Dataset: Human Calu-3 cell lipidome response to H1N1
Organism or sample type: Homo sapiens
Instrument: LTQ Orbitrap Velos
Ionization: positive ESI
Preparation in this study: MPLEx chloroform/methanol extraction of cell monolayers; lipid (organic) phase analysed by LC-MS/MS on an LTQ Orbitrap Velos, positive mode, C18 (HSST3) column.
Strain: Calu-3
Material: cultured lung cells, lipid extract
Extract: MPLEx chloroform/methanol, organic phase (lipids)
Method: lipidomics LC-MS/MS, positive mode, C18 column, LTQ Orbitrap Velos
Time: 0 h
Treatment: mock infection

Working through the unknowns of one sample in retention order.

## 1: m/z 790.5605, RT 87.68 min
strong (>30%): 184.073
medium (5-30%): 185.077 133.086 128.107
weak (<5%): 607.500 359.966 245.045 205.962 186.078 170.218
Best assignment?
Ion C42H81NO10P+, likely [M+H]+ of C42H80NO10P; structure open. Class: Glycerophospholipids.
Peak assignments: 184.073 C5H15NO4P+ | 128.107 C7H14NO+

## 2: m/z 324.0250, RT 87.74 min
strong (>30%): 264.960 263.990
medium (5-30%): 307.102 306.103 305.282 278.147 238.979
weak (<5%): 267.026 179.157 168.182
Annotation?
Likely inorganic or metal-containing ion. This scan alone may not settle the call.

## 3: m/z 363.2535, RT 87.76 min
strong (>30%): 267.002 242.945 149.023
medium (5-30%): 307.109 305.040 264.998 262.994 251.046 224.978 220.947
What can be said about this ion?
Best ion formula, uncertain: C22H35O4+. Much of the strong signal is not assigned to this ion.

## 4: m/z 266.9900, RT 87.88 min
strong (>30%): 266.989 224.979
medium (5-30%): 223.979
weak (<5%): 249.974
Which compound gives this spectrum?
Likely inorganic or metal-containing ion.

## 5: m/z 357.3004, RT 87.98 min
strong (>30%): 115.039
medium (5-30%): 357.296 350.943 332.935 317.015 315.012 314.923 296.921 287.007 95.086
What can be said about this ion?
Ion C21H41O4+, likely [M+H]+ of C21H40O4; structure open. Class: Fatty Acyls.
Structure candidates for C21H40O4 [M+H]+, most likely first: 5-hexadecoxy-5-oxopentanoic acid, CCCCCCCCCCCCCCCCOC(=O)CCCC(=O)O 0.13 | bis(2-ethylhexyl) pentanedioate, CCCCC(CC)COC(=O)CCCC(=O)OCC(CC)CCCC 0.07 | something else 0.80
Peak assignments: 357.296 precursor | 115.039 C5H7O3+ | 95.086 C7H11+

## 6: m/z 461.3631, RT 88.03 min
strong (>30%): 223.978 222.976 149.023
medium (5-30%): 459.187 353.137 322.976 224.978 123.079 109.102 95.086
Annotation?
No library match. No confident formula. By mass alone: 109.102 C8H13+, 95.086 C7H11+.

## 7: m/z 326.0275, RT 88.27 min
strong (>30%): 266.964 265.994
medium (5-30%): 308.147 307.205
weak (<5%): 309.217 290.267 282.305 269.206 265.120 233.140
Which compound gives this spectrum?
Likely inorganic or metal-containing ion. This scan alone may not settle the call.

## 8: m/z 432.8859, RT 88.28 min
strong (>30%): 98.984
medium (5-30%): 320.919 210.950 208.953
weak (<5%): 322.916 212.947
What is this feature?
Likely inorganic or metal-containing ion.
